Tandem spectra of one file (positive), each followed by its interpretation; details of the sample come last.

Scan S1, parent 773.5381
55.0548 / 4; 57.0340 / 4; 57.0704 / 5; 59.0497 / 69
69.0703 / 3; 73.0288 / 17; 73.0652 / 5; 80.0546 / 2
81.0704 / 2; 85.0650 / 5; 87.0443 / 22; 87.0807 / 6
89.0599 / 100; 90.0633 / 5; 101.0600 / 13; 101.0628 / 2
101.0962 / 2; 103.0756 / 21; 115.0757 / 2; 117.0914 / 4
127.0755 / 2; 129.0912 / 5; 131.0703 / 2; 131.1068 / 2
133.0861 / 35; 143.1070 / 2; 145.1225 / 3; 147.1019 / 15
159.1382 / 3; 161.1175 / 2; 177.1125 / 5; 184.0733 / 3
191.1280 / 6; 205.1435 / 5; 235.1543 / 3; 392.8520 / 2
Fragments with one fitting formula: 147.1019 C7H15O3+, 133.0861 C6H13O3+, 103.0756 C5H11O2+, 101.0600 C5H9O2+, 89.0599 C4H9O2+, 87.0807 C5H11O+, 87.0443 C4H7O2+, 73.0652 C4H9O+, 73.0288 C3H5O2+, 59.0497 C3H7O+. Commonly read as 133.0861 (polyethylene glycol unit), 89.0599 (polyethylene glycol unit), though other structures fit. No confident formula. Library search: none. It comes off at 6.7 min.

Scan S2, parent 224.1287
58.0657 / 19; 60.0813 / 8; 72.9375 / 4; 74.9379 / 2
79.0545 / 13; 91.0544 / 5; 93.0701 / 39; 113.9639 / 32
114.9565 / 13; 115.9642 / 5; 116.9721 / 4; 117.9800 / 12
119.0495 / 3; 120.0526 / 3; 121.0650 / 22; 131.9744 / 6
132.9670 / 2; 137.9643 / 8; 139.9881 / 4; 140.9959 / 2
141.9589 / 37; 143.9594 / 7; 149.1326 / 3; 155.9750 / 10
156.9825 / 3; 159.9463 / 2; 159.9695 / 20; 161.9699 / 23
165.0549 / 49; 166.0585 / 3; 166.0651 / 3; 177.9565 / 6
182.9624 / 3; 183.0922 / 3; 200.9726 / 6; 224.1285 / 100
The ion is C12H18NO3+. It comes off at 6.3 min.

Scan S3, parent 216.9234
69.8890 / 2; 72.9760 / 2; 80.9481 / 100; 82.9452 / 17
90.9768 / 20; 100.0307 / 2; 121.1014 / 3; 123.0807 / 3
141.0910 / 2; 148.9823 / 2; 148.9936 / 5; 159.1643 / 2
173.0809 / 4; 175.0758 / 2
Likely salt cluster ion: C2O2ClF3Na3+. Estimated probability 0.97. It comes off at 6.8 min.

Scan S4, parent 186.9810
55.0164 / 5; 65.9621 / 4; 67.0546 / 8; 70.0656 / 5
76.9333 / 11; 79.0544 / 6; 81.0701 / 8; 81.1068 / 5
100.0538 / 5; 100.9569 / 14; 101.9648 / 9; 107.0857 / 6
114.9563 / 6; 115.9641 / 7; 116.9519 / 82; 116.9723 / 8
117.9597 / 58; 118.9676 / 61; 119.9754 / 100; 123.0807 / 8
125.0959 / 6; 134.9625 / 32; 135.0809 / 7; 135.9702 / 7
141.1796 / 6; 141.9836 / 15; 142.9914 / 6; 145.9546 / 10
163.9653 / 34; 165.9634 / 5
Reads as inorganic or metal-containing ion. Estimated probability 0.80. It comes off at 6.1 min.

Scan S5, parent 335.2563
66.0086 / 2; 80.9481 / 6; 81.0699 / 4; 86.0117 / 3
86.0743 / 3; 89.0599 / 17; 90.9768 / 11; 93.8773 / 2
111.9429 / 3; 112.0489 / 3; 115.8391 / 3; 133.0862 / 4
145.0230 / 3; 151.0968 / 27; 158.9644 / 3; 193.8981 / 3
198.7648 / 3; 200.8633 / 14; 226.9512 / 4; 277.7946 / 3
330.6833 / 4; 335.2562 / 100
The ion is C19H36NaO3+. Another ion of the same compound would help confirm this. It comes off at 6.8 min.

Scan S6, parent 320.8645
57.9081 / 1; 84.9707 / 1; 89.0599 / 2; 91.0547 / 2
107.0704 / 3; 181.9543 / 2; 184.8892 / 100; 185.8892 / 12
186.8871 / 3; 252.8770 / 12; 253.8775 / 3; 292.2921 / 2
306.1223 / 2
Reads as inorganic or metal-containing ion. Estimated probability 0.80. It comes off at 6.7 min.

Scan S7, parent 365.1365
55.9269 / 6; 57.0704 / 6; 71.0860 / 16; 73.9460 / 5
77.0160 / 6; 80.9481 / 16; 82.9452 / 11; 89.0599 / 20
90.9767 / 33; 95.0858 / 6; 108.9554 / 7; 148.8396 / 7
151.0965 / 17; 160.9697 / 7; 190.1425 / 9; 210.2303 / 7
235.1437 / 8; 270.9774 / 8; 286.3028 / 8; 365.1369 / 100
Ion formula probably C20H22NaO5+. Another ion of the same compound would help confirm this. It comes off at 6.0 min.

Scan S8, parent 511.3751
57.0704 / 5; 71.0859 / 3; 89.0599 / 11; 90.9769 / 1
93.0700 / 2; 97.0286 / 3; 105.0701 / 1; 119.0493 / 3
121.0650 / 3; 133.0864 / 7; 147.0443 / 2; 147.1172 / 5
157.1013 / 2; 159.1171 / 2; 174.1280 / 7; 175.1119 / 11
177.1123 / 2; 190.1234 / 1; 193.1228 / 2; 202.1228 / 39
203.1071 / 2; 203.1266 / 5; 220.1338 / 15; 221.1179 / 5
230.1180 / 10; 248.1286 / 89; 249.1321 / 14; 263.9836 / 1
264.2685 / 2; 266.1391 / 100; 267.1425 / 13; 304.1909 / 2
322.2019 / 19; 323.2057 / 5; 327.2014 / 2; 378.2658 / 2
Ion formula probably C28H51N2O6+. Another ion of the same compound would help confirm this. Estimated probability 0.75. It comes off at 6.9 min.
Peak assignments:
57.0704 C4H9+
147.1172 C11H15+
174.1280 C12H16N+
175.1119 C12H15O+
202.1228 C13H16NO+
220.1338 C13H18NO2+
221.1179 C13H17O3+
230.1180 C14H16NO2+
248.1286 C14H18NO3+
266.1391 C14H20NO4+
322.2019 C18H28NO4+ (loss of C10H23NO2)

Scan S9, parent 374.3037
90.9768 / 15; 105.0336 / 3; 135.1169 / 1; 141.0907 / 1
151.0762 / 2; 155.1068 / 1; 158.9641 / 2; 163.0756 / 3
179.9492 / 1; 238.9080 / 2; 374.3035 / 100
The ion is C22H41NNaO2+. Another ion of the same compound would help confirm this. It comes off at 6.2 min.

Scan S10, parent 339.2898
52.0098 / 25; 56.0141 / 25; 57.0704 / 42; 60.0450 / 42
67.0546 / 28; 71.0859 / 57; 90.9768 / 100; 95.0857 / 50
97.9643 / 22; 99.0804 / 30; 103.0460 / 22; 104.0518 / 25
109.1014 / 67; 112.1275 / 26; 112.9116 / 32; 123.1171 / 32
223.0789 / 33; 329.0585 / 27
Ion formula probably C21H39O3+. Possibly formed in the source. Much of the strong signal is not assigned to this ion. It comes off at 5.9 min.

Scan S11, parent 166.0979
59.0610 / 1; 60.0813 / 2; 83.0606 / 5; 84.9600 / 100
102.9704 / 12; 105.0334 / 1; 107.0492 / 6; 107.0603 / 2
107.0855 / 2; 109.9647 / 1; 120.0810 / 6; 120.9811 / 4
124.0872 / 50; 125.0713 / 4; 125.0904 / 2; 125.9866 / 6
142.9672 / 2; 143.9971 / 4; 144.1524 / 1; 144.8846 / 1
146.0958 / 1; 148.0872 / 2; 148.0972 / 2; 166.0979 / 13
C8H12N3O+; most likely C8H11N3O as [M+H]+. No structure assigned. Much of the strong signal is not assigned to this ion. It comes off at 5.9 min.

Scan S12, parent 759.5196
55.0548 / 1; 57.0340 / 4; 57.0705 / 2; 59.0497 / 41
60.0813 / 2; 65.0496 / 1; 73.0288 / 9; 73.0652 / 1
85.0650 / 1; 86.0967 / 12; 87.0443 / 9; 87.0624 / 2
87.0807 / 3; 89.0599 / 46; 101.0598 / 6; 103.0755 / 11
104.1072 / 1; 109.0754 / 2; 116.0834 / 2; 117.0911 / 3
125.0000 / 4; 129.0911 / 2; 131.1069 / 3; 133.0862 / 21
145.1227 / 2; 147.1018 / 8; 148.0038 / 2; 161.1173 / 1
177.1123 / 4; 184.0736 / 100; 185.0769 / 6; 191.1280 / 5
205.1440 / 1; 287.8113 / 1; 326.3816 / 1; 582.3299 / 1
Fragments with one fitting formula: 147.1018 C7H15O3+, 133.0862 C6H13O3+, 103.0755 C5H11O2+, 101.0598 C5H9O2+, 89.0599 C4H9O2+, 87.0443 C4H7O2+, 86.0967 C5H12N+, 73.0288 C3H5O2+, 59.0497 C3H7O+. Commonly read as 133.0862 (polyethylene glycol unit), 89.0599 (polyethylene glycol unit), though other structures fit. Tentative formulas, best first: C40H75N2O9S+ (score 0.44, explains 97%). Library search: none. It comes off at 6.5 min.

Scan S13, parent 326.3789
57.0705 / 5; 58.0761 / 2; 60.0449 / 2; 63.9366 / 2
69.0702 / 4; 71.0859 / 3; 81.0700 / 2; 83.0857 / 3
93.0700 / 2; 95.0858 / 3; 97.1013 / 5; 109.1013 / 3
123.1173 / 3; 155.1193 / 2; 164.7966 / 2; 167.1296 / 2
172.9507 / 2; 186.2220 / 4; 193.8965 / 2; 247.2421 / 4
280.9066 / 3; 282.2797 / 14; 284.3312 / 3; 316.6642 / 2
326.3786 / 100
Ion formula probably C22H48N+. It comes off at 5.9 min.

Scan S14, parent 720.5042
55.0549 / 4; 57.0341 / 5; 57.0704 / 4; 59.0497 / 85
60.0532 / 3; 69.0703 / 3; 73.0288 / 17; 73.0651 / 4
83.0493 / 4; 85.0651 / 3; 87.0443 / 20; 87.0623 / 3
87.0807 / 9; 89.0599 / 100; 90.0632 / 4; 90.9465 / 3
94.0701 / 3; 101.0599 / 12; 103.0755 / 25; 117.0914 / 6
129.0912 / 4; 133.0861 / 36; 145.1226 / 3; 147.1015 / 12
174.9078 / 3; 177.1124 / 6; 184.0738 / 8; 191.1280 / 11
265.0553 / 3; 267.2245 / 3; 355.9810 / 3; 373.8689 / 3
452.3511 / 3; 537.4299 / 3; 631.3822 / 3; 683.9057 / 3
Fragments with one fitting formula: 147.1015 C7H15O3+, 133.0861 C6H13O3+, 117.0914 C6H13O2+, 103.0755 C5H11O2+, 101.0599 C5H9O2+, 89.0599 C4H9O2+, 87.0807 C5H11O+, 87.0443 C4H7O2+, 73.0288 C3H5O2+, 59.0497 C3H7O+. Commonly read as 133.0861 (polyethylene glycol unit), 89.0599 (polyethylene glycol unit), though other structures fit. Tentative formulas, best first: C41H70NO9+ (score 0.25, explains 92%). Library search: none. It comes off at 6.4 min.

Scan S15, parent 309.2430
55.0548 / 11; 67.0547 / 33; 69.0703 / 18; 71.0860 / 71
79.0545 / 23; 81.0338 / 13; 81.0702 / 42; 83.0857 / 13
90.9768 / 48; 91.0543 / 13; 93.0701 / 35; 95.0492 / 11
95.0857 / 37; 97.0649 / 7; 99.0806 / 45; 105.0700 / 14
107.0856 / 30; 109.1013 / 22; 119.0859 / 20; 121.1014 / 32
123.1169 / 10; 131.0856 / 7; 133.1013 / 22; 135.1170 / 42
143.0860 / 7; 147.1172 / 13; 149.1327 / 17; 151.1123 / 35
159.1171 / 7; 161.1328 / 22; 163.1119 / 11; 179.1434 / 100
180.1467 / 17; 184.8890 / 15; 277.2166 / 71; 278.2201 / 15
Tentatively the lipid FA 18:3;O methyl ester (C19H32O3, [M+H]+). Estimated probability 0.64. It comes off at 6.2 min.
Peak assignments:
55.0548 C4H7+
67.0547 C5H7+
69.0703 C5H9+
71.0860 C5H11+
79.0545 C6H7+
81.0338 C5H5O+
81.0702 C6H9+
83.0857 C6H11+
91.0543 C7H7+
93.0701 C7H9+
95.0492 C6H7O+
95.0857 C7H11+
97.0649 C6H9O+
99.0806 C6H11O+
105.0700 C8H9+
107.0856 C8H11+
109.1013 C8H13+
119.0859 C9H11+ (loss of C10H22O3)
121.1014 C9H13+ (loss of C10H20O3)
123.1169 C9H15+ (loss of C10H18O3)
131.0856 C10H11+ (loss of C9H22O3)
133.1013 C10H13+ (loss of C9H20O3)
135.1170 C10H15+ (loss of C9H18O3)
143.0860 C11H11+ (loss of C8H22O3)
147.1172 C11H15+ (loss of C8H18O3)
149.1327 C11H17+ (loss of C8H16O3)
151.1123 C10H15O+ (loss of C9H18O2)
159.1171 C12H15+ (loss of C7H18O3)
161.1328 C12H17+ (loss of C7H16O3)
163.1119 C11H15O+ (loss of C8H18O2)
179.1434 C12H19O+ (loss of C7H14O2)
277.2166 C18H29O2+ (loss of CH4O)

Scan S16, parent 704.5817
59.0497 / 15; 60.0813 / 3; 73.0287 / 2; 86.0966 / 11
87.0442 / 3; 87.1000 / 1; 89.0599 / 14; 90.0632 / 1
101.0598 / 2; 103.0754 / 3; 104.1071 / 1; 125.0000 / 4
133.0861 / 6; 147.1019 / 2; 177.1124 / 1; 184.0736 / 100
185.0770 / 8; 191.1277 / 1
Fragments with one fitting formula: 133.0861 C6H13O3+, 89.0599 C4H9O2+, 86.0966 C5H12N+, 59.0497 C3H7O+. No confident formula. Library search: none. It comes off at 6.5 min.

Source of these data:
Species: Mus musculus
MS platform: Q Exactive
Preparation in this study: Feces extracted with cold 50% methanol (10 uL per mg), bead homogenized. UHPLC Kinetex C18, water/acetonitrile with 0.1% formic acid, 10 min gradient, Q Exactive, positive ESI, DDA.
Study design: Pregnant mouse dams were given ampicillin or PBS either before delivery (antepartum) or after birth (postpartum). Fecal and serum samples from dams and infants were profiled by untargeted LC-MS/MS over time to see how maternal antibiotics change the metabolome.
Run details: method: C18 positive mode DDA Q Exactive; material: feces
Data set: Maternal Infant Mouse Antibiotics
